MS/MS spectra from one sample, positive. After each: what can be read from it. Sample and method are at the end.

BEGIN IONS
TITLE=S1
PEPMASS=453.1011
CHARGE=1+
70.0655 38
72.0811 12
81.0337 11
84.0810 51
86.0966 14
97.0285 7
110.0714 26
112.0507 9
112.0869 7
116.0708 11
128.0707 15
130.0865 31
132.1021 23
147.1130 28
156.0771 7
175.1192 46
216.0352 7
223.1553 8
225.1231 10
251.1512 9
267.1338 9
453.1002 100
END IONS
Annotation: By mass alone: 116.0708 C5H10NO2+, 86.0966 C5H12N+, 84.0810 C5H10N+, 72.0811 C4H10N+, 70.0655 C4H8N+. Ranked ion formulas (unconfirmed): C14H22N4O11P+ (100% of fragment height). It comes off at 0.3 min.

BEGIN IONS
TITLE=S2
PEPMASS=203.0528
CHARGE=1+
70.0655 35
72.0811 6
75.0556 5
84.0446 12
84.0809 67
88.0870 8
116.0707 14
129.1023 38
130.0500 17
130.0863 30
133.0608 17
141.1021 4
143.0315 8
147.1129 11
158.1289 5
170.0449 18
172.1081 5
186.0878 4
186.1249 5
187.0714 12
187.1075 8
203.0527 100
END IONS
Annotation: Precursor loses C2H4O2 to 143.0315. By mass alone: 130.0500 C5H8NO3+, 84.0446 C4H6NO+. It comes off at 0.2 min.

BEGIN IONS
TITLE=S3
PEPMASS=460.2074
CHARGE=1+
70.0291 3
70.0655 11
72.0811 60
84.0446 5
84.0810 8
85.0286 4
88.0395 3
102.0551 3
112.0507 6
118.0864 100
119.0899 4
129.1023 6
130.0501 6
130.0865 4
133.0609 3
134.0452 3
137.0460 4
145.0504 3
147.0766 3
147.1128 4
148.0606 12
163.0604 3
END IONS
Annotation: By mass alone: 130.0501 C5H8NO3+, 118.0864 C5H12NO2+, 84.0810 C5H10N+, 72.0811 C4H10N+, 70.0655 C4H8N+. Ranked ion formulas (unconfirmed): C23H30N3O7+ (93% of fragment height). It comes off at 0.3 min.

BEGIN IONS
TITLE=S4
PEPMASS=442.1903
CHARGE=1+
70.0655 39 C4H8N+
72.0811 34 C4H10N+
84.0810 40 C5H10N+
85.0286 17 C4H5O2+
86.0966 31 C5H12N+
97.0286 19 C5H5O2+
110.0714 54
118.0863 37 C5H12NO2+
130.0500 25 C5H8NO3+
130.0864 24 C6H12NO2+
132.1019 20 C6H14NO2+
136.0757 30 C8H10NO+
156.0769 22
165.0548 30 C9H9O3+
182.0812 44 C9H12NO3+
196.0970 43 C10H14NO3+
216.1232 36 C10H18NO4+
226.0711 20 C10H12NO5+
244.0815 20
244.1182 47 C11H18NO5+
262.1284 100 C11H20NO6+
424.1807 21 C17H30NO11+ loss of H2O
END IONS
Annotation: Ion C17H32NO12+, likely [M+H]+ of C17H31NO12; structure open. A better scan would help confirm this. It comes off at 0.4 min.

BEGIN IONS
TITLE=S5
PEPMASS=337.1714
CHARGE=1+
60.0561 15
70.0655 69 C4H8N+
72.0811 13 C4H10N+
84.0810 18 C5H10N+
112.0870 21 C5H10N3+
114.0550 9 C5H8NO2+
114.1026 16 C5H12N3+
116.0707 29 C5H10NO2+
130.0975 8 C5H12N3O+
150.0915 8 C9H12NO+
158.0927 9 C6H12N3O2+
159.0766 10 C6H11N2O3+
173.1399 10 C7H17N4O+
175.1194 21 C6H15N4O2+
237.0871 30 C11H13N2O4+
243.1704 22
253.1183 10
254.1136 17 C11H16N3O4+ loss of CH9NO3
257.1608 13 C11H21N4O3+ loss of CH4O4
303.1180 9
319.1604 9 C12H23N4O6+ loss of H2O
337.1717 100 C12H25N4O7+ (precursor)
END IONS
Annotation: Ion C12H25N4O7+, likely [M+H]+ of C12H24N4O7; structure open. It comes off at 0.3 min.

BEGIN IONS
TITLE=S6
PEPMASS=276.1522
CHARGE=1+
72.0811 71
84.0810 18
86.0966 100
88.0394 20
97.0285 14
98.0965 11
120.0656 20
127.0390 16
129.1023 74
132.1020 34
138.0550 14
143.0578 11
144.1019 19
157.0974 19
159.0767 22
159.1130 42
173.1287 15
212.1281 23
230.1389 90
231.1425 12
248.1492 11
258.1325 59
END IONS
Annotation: By mass alone: 98.0965 C6H12N+, 86.0966 C5H12N+, 84.0810 C5H10N+, 72.0811 C4H10N+. It comes off at 0.4 min.

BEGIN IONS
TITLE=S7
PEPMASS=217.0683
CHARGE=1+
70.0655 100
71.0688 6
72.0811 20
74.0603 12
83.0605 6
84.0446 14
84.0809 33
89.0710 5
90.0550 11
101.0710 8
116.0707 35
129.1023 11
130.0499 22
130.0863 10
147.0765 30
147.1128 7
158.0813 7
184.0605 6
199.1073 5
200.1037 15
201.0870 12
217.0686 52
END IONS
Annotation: By mass alone: 147.0765 C5H11N2O3+, 101.0710 C4H9N2O+, 84.0446 C4H6NO+, 83.0605 C4H7N2+, 74.0603 C3H8NO+, 70.0655 C4H8N+. It comes off at 0.3 min.

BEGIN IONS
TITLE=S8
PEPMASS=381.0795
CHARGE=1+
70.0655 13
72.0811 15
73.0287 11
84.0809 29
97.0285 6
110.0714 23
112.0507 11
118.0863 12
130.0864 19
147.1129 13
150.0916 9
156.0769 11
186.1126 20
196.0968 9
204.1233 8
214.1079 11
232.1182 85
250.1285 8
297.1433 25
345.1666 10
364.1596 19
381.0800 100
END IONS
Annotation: By mass alone: 147.1129 C6H15N2O2+, 118.0863 C5H12NO2+, 84.0809 C5H10N+, 73.0287 C3H5O2+, 72.0811 C4H10N+, 70.0655 C4H8N+. It comes off at 0.3 min.

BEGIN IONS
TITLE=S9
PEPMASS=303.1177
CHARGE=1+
70.0655 18 C4H8N+
72.0811 17 C4H10N+
84.0809 29 C5H10N+
86.0966 8 C5H12N+
116.0707 6 C5H10NO2+
129.1023 5 C6H13N2O+
147.0765 6 C5H11N2O3+
147.1128 4 C6H15N2O2+
152.0707 4 C8H10NO2+
156.0769 6
176.0707 15 C10H10NO2+
177.1023 8 C10H13N2O+
185.0920 5 C8H13N2O3+
187.0715 4 C7H11N2O4+
194.0813 30 C10H12NO3+
195.1126 6 C10H15N2O2+
203.0815 4 C11H11N2O2+
221.0923 13 C11H13N2O3+ loss of CH6O4
239.1028 13 C11H15N2O4+ loss of CH2O2 + H2O
257.1132 100 C11H17N2O5+ loss of CH2O2
258.1165 14
303.1179 48 C12H19N2O7+ (precursor)
END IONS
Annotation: Ion C12H19N2O7+, likely [M+H]+ of C12H18N2O7; structure open. It comes off at 0.4 min.

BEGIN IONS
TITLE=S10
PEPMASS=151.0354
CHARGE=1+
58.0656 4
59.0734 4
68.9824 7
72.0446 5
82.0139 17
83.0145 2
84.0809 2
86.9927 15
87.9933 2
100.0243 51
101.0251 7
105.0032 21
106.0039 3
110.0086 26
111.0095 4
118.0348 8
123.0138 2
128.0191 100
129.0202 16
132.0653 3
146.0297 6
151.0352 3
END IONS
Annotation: Probably not a sample metabolite as such: magnesium adduct ion, MgC5H7N2O2+. It comes off at 0.2 min.

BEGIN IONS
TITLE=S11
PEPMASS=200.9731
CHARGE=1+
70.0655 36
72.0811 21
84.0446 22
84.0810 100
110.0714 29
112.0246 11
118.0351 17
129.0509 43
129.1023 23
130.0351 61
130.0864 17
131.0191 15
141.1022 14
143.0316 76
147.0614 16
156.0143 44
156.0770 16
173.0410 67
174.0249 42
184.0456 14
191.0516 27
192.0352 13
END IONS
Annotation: Unknown. It comes off at 0.2 min.

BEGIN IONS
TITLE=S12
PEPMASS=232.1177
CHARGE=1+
69.0703 4
70.0655 5 C4H8N+
72.0811 30 C4H10N+
84.0810 6 C5H10N+
86.0966 100 C5H12N+
88.0394 4
100.0758 6 C5H10NO+
101.0791 5
116.0707 11 C5H10NO2+
118.0864 2
120.0656 4
129.1022 3
131.0578 4
133.0608 2
152.0708 2
168.1021 6 C9H14NO2+ loss of CH2O2 + H2O
171.0765 3
186.1125 20 C9H16NO3+ loss of CH2O2
196.0606 5
204.1232 3
214.1072 8 C10H16NO4+ loss of H2O
232.1181 7 C10H18NO5+ (precursor)
END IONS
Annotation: Ion formula C10H18NO5+; adduct and structure open. A better scan would help confirm this. It comes off at 0.4 min.

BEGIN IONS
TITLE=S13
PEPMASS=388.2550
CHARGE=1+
70.0655 80 C4H8N+
72.0811 20 C4H10N+
74.0604 19 C3H8NO+
84.0446 18 C4H6NO+
84.0810 83 C5H10N+
86.0966 100 C5H12N+
110.0714 15 C5H8N3+
116.0707 24 C5H10NO2+
129.1023 61 C6H13N2O+
130.0864 54 C6H12NO2+
136.0759 16 C8H10NO+
147.0765 19 C5H11N2O3+
147.1129 55 C6H15N2O2+
150.0585 16
175.1193 18 C6H15N4O2+
187.1078 30 C8H15N2O3+
196.1446 18 C10H18N3O+
197.1286 23 C10H17N2O2+
215.1395 24 C10H19N2O3+
217.1183 18 C9H17N2O4+
371.2289 38 C17H31N4O5+ loss of NH3
388.2561 17 C17H34N5O5+ (precursor)
END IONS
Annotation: Ion C17H34N5O5+, likely [M+H]+ of C17H33N5O5; structure open. Class: Polypeptides. It comes off at 0.4 min.
Chance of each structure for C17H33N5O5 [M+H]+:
glutaminylisoleucyllysine, CCC(C)C(NC(=O)C(N)CCC(N)=O)C(=O)NC(CCCCN)C(=O)O, p=0.16
glutaminylleucyllysine, CC(C)CC(NC(=O)C(N)CCC(N)=O)C(=O)NC(CCCCN)C(=O)O, p=0.14
none of these, p=0.70

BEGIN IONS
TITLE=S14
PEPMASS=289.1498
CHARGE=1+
70.0655 100 C4H8N+
72.0811 69 C4H10N+
73.0287 18 C3H5O2+
84.0809 42 C5H10N+
85.0285 16 C4H5O2+
86.0966 20 C5H12N+
90.0550 15 C3H8NO2+
102.0550 17 C4H8NO2+
110.0714 25 C5H8N3+
116.0707 38 C5H10NO2+
129.1023 19 C6H13N2O+
130.0864 15 C6H12NO2+
155.0816 18 C7H11N2O2+
161.0285 17
170.0336 17
173.0922 27 C7H13N2O3+
174.0875 16 C6H12N3O3+
175.1192 45 C6H15N4O2+
191.0389 44
200.0442 72 C7H8N2O5+•
201.0871 19 C8H13N2O4+ loss of C3H8N2O
289.1489 65 C11H21N4O5+ (precursor)
END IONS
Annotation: Ion C11H21N4O5+, likely [M+H]+ of C11H20N4O5; structure open. A better scan would help confirm this. It comes off at 0.3 min.

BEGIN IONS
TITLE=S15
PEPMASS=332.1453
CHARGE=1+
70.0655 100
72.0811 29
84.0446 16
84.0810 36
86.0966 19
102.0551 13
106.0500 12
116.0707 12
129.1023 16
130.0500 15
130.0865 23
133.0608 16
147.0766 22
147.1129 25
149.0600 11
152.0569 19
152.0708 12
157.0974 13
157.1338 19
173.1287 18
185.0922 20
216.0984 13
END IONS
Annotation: Ranked ion formulas (unconfirmed): C13H22N3O7+ (95% of fragment height). The first would be C13H21N3O7 as [M+H]+. If C13H22N3O7+: fragment formulas: 216.0984 C8H14N3O4+, 185.0922 C8H13N2O3+, 173.1287 C8H17N2O2+, 157.1338 C8H17N2O+, 157.0974 C7H13N2O2+, 152.0708 C8H10NO2+, 149.0600 C9H9O2+, 147.1129 C6H15N2O2+, 147.0766 C5H11N2O3+, 133.0608 C4H9N2O3+, 130.0865 C6H12NO2+, 130.0500 C5H8NO3+, 129.1023 C6H13N2O+, 116.0707 C5H10NO2+, 106.0500 C3H8NO3+, 102.0551 C4H8NO2+, 86.0966 C5H12N+, 84.0810 C5H10N+, 84.0446 C4H6NO+, 72.0811 C4H10N+, 70.0655 C4H8N+. It comes off at 0.3 min.

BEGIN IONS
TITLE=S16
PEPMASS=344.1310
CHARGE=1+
69.0339 8 C4H5O+
70.0655 22 C4H8N+
84.0809 10 C5H10N+
97.0285 12 C5H5O2+
107.0492 11 C7H7O+
116.0707 12 C5H10NO2+
119.0492 9 C8H7O+
123.0441 15 C7H7O2+
127.0391 14 C6H7O3+
136.0758 37 C8H10NO+
144.0657 9 C6H10NO3+
147.0442 12 C9H7O2+
148.0757 35 C9H10NO+
165.0548 46 C9H9O3+
182.0813 38 C9H12NO3+
194.0812 16 C10H12NO3+
260.0915 9 C14H14NO4+ loss of CH8O4
280.1177 47 C14H18NO5+ loss of CH2O2 + H2O
308.1124 59 C15H18NO6+ loss of 2 H2O
309.1151 11
326.1234 100 C15H20NO7+ loss of H2O
327.1267 21
END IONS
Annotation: [M+H]+ of C15H21NO8; probably N-Fructosyl tyrosine, O=C(O)C(Cc1ccc(O)cc1)NCC1(O)OC(CO)C(O)C1O or a near isomer. Class: Carboxylic acids and derivatives. It comes off at 0.4 min.
Chance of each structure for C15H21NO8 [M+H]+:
N-(1-deoxy-fructopyranos-1-yl)-tyrosine betaine, O=C(O)C(Cc1ccc(O)cc1)NCC1(O)OCC(O)C(O)C1O, p=0.18
N-Fructosyl tyrosine, O=C(O)C(Cc1ccc(O)cc1)NCC1(O)OC(CO)C(O)C1O, p=0.17
O=C(O)C(Cc1ccc(O)cc1)NCC(=O)C(O)C(O)C(O)CO, p=0.03
none of these, p=0.62

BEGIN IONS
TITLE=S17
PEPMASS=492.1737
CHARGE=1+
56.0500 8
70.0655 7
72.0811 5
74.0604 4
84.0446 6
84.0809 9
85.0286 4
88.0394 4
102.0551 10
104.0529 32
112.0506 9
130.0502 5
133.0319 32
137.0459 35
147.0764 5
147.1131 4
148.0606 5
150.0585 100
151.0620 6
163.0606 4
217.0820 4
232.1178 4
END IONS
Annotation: By mass alone: 147.0764 C5H11N2O3+, 102.0551 C4H8NO2+, 84.0809 C5H10N+, 84.0446 C4H6NO+, 70.0655 C4H8N+, 56.0500 C3H6N+. It comes off at 0.3 min.

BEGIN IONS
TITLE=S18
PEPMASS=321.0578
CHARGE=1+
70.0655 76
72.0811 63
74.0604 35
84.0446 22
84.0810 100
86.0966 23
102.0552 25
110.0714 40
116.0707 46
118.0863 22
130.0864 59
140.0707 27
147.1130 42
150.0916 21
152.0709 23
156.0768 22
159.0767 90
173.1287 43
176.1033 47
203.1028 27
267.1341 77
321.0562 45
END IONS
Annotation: By mass alone: 118.0863 C5H12NO2+, 116.0707 C5H10NO2+, 102.0552 C4H8NO2+, 86.0966 C5H12N+, 84.0810 C5H10N+, 84.0446 C4H6NO+, 74.0604 C3H8NO+, 72.0811 C4H10N+, 70.0655 C4H8N+. It comes off at 0.3 min.

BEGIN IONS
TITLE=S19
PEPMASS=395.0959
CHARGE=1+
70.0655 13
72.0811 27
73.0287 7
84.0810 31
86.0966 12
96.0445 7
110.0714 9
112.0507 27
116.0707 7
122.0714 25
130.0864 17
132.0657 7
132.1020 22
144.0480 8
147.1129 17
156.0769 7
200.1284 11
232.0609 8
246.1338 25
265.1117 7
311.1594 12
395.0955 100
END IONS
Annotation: By mass alone: 147.1129 C6H15N2O2+, 132.0657 C5H10NO3+, 116.0707 C5H10NO2+, 86.0966 C5H12N+, 84.0810 C5H10N+, 73.0287 C3H5O2+, 72.0811 C4H10N+, 70.0655 C4H8N+. It comes off at 0.3 min.

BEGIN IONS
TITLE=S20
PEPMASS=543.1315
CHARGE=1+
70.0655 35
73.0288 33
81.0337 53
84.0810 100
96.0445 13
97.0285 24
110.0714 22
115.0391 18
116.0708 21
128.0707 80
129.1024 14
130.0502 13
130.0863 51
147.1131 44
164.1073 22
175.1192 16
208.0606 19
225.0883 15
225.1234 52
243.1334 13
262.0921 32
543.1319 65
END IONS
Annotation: By mass alone: 130.0502 C5H8NO3+, 116.0708 C5H10NO2+, 115.0391 C5H7O3+, 84.0810 C5H10N+, 73.0288 C3H5O2+, 70.0655 C4H8N+. It comes off at 0.3 min.

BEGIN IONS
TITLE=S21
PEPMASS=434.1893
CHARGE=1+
70.0655 83 C4H8N+
72.0811 68 C4H10N+
74.0604 35 C3H8NO+
84.0446 47 C4H6NO+
84.0810 100 C5H10N+
85.0286 33 C4H5O2+
97.0286 46 C5H5O2+
102.0551 51 C4H8NO2+
110.0714 30 C5H8N3+
112.0506 31 C4H6N3O+
116.0707 25 C5H10NO2+
118.0864 44 C5H12NO2+
129.1022 24 C6H13N2O+
130.0499 32 C5H8NO3+
130.0865 42 C6H12NO2+
133.0608 25 C4H9N2O3+
147.0766 29 C5H11N2O3+
150.0584 31 C5H12NO2S+
159.0768 33 C6H11N2O3+
187.0717 35 C7H11N2O4+
201.0875 29 C8H13N2O4+
217.0822 25 C9H17N2S2+
END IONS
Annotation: Ion C17H32N5O4S2+, likely [M+H]+ of C17H31N5O4S2; structure open. A better scan would help confirm this. It comes off at 0.3 min.

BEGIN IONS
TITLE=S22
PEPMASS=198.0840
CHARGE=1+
70.0655 12 C4H8N+
72.0811 12 C4H10N+
84.0810 23 C5H10N+
85.0286 24 C4H5O2+
86.0966 11 C5H12N+
97.0285 10 C5H5O2+
110.0714 51 C5H8N3+ loss of CH5NaO3
112.0506 16 C4H6N3O+ loss of C2H7NaO2
137.0688 17 C5H10N2NaO+ loss of CH3NO2
138.0526 89 C5H9NNaO2+ loss of CH4N2O
139.0867 10
152.0693 10
152.0820 25
153.0636 87 C5H10N2NaO2+ loss of CH3NO
155.0792 29 C5H12N2NaO2+ loss of HNCO
156.0768 26 C6H10N3O2+ loss of H3NaO
158.0300 10
176.0405 11
179.0909 24
180.0761 15
181.0585 53 C6H10N2NaO3+ loss of NH3
198.0855 100 C6H13N3NaO3+ (precursor)
END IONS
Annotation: Likely Citrulline, NC(=O)NCCCC(N)C(=O)O (C6H13N3O3, [M+Na]+). It comes off at 0.3 min.
Chance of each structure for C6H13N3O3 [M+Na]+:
Citrulline, NC(=O)NCCCC(N)C(=O)O, p=0.81
none of these, p=0.19

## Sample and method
Source: Mus musculus
Mass spectrometer: QExactive
Preparation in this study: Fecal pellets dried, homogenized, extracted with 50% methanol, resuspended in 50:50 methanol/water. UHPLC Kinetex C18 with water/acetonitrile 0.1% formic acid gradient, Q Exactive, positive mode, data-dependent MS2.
Material: feces
Time: 1 week
Strain: DBA/2J
Title: Mouse Paroxetine administration
Repository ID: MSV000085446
